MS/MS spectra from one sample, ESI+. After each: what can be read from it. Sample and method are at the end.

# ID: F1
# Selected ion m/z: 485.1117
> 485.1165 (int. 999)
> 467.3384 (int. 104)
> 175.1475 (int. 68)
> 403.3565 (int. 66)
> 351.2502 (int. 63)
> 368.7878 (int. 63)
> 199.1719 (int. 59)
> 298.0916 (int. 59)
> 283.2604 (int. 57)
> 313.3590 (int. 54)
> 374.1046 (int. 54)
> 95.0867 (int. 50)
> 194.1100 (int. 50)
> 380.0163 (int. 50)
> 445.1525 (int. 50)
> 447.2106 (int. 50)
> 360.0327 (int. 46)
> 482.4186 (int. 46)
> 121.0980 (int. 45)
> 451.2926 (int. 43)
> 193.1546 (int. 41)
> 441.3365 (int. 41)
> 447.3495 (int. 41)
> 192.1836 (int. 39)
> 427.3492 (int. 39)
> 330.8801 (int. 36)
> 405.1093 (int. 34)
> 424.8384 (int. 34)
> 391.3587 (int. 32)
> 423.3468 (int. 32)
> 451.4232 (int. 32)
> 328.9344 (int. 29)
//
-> Ion formula probably C23H21F3N2NaO3S+. Another ion of the same compound would help confirm this. It comes off at 5.1 min.

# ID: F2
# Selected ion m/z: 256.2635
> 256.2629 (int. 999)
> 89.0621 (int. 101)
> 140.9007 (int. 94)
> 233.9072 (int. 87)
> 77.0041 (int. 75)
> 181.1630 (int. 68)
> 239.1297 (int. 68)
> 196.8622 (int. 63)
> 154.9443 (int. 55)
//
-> Ion formula probably C16H34NO+. This scan alone may not settle the call. It comes off at 5.1 min.

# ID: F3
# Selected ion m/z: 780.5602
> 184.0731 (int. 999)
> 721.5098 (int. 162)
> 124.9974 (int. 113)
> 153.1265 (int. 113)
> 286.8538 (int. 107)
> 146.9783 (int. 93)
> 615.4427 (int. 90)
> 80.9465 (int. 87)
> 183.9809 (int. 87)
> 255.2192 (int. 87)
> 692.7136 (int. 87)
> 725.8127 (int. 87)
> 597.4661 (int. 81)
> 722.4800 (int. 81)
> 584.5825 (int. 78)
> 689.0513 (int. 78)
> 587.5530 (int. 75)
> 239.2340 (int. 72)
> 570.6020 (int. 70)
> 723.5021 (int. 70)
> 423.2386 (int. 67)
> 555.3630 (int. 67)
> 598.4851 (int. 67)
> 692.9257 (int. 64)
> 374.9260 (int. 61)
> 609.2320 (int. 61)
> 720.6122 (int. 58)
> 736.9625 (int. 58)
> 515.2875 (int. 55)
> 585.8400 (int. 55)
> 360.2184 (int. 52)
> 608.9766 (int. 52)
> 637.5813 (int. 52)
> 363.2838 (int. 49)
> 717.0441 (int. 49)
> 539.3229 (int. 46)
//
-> Likely formula C44H78NO8P ([M+H]+, ion C44H79NO8P+). It comes off at 5.1 min.
Assigned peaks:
- 723.5021 = C41H72O8P+ (C3H7N lost)
- 722.4800 = C40H69NO8P+ (C4H10 lost)
- 721.5098 = C42H74O7P+ (C2H5NO lost)
- 637.5813 = C40H77O5+
- 584.5825 = C40H74NO+
- 570.6020 = C40H76N+
- 184.0731 = C5H15NO4P+
- 153.1265 = C10H17O+

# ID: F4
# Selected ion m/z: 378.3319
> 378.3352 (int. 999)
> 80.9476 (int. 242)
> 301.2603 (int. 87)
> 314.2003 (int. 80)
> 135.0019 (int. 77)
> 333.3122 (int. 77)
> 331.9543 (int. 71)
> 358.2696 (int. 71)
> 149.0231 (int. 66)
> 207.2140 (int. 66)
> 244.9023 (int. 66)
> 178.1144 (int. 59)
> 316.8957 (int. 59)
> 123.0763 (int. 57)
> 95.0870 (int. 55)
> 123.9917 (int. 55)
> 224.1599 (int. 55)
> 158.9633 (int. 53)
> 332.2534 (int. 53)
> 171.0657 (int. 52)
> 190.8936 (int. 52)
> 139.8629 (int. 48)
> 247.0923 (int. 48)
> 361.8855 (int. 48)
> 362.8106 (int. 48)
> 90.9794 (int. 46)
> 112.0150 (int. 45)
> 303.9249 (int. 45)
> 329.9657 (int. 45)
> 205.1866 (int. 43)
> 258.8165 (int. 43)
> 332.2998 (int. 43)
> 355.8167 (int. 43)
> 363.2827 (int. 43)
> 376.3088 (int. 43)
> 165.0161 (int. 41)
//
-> Mass differences fit CH3NO to 333.3122. Small ions: 95.0870 C7H11+. It comes off at 5.2 min.

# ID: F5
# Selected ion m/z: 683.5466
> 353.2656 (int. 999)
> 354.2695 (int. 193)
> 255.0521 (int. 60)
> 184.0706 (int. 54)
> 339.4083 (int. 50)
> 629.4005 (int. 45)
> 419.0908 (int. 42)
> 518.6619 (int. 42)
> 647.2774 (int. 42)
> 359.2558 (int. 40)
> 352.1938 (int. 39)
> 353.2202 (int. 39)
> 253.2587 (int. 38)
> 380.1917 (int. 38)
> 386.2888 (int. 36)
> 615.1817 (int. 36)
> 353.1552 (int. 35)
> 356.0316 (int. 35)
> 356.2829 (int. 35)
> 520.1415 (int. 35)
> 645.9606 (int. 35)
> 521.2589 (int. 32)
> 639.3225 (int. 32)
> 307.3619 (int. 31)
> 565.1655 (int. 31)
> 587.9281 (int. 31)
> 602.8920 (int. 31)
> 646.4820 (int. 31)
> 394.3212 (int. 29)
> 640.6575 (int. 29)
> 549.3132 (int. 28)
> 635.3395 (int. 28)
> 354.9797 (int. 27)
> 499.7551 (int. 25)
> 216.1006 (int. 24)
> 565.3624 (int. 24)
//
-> Ion formula probably C38H76NaO8+. This scan alone may not settle the call. It comes off at 5.2 min.

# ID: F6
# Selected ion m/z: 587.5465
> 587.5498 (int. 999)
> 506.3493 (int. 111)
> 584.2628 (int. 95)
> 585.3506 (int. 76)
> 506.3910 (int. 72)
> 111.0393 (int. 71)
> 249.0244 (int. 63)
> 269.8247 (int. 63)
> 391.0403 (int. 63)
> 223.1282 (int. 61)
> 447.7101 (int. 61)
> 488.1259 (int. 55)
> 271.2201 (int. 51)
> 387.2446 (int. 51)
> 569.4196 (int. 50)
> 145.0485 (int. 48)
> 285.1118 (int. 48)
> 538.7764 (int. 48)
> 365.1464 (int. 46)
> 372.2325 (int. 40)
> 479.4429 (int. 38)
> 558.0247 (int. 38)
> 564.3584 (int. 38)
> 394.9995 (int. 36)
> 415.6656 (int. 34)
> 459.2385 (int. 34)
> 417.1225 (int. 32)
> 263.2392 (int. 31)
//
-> Ion formula probably C36H72N2NaO2+. Another ion of the same compound would help confirm this. It comes off at 5.2 min.

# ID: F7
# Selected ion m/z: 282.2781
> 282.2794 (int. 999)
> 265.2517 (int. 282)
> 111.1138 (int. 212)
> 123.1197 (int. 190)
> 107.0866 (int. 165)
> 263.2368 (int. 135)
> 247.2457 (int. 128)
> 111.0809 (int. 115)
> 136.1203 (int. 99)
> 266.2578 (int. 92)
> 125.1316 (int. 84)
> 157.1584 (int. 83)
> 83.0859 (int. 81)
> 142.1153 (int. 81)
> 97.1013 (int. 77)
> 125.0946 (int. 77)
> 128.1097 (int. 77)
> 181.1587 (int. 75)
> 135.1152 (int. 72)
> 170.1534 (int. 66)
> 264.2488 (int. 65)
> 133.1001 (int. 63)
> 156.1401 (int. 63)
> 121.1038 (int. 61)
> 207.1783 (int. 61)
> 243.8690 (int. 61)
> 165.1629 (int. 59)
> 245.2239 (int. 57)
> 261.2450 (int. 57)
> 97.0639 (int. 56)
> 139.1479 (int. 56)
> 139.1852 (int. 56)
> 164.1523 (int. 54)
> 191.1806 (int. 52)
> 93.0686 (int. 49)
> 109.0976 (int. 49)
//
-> Ion formula C18H36NO+; adduct and structure open. It comes off at 5.2 min.

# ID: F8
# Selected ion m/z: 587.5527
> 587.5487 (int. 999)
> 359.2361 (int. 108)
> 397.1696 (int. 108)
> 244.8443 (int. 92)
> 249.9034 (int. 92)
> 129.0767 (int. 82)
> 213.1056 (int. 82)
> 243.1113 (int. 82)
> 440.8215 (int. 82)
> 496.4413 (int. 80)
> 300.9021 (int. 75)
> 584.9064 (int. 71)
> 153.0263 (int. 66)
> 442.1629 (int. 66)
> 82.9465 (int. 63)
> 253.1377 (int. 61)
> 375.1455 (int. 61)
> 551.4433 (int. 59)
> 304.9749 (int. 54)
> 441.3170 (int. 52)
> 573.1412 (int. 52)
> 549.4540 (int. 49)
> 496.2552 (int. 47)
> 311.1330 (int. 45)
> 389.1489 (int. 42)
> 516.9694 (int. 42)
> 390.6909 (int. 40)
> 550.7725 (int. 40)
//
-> Ion formula C36H72N2NaO2+; adduct and structure open. Another ion of the same compound would help confirm this. It comes off at 5.3 min.

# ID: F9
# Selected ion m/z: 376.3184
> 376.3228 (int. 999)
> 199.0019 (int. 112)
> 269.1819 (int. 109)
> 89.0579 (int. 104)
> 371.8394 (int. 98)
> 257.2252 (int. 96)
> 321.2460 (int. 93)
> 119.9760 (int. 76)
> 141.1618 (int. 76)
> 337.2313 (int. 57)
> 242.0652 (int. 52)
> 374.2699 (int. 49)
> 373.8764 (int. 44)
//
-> Ion formula probably C24H42NO2+. This scan alone may not settle the call. It comes off at 5.3 min.

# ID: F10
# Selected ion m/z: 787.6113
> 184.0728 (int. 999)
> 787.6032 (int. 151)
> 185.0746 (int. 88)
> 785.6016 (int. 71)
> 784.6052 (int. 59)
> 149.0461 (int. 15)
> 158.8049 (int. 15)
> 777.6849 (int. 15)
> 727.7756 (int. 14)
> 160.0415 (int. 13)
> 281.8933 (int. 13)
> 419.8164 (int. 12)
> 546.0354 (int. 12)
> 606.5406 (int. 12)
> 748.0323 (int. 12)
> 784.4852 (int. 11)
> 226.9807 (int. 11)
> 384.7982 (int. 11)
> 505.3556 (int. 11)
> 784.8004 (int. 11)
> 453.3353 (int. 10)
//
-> Ion formula probably C44H85NO8P+. The selected precursor is its M+1 isotope peak. It comes off at 5.3 min.

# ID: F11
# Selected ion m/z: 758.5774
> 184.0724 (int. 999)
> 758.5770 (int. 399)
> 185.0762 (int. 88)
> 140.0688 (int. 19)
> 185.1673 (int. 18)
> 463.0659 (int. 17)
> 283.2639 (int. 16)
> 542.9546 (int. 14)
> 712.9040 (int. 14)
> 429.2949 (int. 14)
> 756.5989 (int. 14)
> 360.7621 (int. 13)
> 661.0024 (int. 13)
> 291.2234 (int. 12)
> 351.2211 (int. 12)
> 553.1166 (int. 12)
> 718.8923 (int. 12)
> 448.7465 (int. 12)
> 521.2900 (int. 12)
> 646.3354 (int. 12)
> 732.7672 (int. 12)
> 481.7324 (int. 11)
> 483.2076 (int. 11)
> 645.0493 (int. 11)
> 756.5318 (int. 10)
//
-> Lipid PC 34:2 (C42H80NO8P, [M+H]+); chains and positions are not fixed. This scan alone may not settle the call. It comes off at 5.3 min.
Assigned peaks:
- 758.5770 = precursor
- 184.0724 = C5H15NO4P+

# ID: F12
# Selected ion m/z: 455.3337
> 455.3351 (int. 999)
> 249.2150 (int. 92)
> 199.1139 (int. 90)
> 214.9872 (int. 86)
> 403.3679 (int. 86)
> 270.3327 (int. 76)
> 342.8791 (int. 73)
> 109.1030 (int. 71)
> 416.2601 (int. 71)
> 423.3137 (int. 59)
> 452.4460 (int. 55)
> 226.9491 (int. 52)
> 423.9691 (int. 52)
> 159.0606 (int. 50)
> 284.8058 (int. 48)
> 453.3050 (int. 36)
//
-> Ion formula probably C24H48NaO6+. Another ion of the same compound would help confirm this. It comes off at 5.3 min.

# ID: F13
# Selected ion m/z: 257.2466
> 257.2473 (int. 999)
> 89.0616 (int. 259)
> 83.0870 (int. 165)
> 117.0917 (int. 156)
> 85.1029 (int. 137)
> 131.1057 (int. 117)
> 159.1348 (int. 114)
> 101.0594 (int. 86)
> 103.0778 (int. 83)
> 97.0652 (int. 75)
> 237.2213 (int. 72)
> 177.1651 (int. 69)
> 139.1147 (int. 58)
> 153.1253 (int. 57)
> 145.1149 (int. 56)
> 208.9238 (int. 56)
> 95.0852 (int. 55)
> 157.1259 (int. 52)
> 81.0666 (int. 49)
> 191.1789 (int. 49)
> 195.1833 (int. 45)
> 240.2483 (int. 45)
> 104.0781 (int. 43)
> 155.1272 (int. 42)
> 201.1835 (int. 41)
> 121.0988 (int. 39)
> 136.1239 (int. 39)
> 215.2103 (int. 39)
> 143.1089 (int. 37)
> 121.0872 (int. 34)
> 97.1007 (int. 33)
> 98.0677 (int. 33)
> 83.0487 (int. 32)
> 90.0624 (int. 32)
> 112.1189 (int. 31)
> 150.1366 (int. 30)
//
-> Ion formula C16H33O2+; adduct and structure open. It comes off at 5.4 min.

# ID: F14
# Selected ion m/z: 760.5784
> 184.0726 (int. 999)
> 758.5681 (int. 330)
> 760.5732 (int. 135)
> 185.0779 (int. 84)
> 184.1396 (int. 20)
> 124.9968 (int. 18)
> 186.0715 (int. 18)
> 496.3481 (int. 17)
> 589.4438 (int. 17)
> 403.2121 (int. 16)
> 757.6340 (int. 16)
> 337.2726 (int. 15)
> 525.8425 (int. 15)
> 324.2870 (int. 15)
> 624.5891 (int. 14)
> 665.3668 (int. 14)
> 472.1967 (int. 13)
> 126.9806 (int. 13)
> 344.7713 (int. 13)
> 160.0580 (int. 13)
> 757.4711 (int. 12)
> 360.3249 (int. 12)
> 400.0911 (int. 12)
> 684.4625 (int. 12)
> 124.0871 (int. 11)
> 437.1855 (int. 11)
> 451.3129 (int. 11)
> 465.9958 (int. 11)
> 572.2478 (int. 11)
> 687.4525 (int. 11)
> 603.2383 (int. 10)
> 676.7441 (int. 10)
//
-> A weak lead: PC 34:1, C42H82NO8P, [M+H]+. This scan alone may not settle the call. It comes off at 5.5 min.
Assigned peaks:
- 184.0726 = C5H15NO4P+

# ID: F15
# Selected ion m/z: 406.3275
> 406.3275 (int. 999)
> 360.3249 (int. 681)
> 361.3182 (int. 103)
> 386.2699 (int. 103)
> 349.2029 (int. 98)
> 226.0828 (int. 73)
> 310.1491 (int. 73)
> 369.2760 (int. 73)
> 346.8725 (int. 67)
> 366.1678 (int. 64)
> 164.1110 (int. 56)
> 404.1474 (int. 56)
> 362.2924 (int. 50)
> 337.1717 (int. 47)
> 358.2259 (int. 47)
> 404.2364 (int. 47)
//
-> Ion formula probably C25H44NO3+. This scan alone may not settle the call. It comes off at 5.5 min.
Assigned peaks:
- 406.3275 = precursor
- 360.3249 = C24H42NO+ (CH2O2 lost)

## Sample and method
Species: Homo sapiens
Mass spectrometer: maXis
Preparation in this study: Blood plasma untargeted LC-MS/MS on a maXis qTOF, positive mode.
Sample metadata: treatment: probe drugs (omeprazole, dextromethorphan, caffeine, midazolam); material: blood plasma; clinical group: before antibiotics; time: 240 min after dosing; method: LC-MS/MS positive mode maXis
Study: INN - Drug Metabolism Blood
